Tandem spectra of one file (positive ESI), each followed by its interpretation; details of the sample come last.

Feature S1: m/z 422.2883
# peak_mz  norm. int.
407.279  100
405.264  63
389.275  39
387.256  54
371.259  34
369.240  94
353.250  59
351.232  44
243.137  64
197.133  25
Ion formula C24H40NO5+; adduct and structure open. A better scan would help confirm this. Elutes at 4.4 min.

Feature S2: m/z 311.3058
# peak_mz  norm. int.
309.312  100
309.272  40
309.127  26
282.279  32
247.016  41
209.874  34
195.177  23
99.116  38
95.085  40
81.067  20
Best ion formula, uncertain: C19H39N2O+. Another ion of the same compound would help confirm this. Elutes at 8.1 min.

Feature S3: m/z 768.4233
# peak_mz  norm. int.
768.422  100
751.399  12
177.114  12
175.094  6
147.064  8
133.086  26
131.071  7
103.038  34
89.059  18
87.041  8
Best ion formula, uncertain: C32H66NO19+. Elutes at 3.2 min.
Fragment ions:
m/z 768.422 C32H66NO19+ (precursor)
m/z 751.399 C32H63O19+
m/z 147.064 C6H11O4+
m/z 133.086 C6H13O3+
m/z 131.071 C6H11O3+
m/z 103.038 C4H7O3+
m/z 89.059 C4H9O2+

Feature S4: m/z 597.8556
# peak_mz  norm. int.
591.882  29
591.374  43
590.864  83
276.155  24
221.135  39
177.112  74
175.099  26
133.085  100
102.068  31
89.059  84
Low-mass fragments fit 89.059 C4H9O2+. Possible markers: 89.059 (polyethylene glycol unit). Elutes at 3.6 min.

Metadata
Organism: Homo sapiens
Instrument: maXis impact HD
Method: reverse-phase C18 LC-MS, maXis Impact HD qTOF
Extract: 90% ethanol-water
Material: stool (fecal swab)
Data set: American Gut Phase 1 - Metabolomics
Keywords: human, stool, fecal, metabolome
Repository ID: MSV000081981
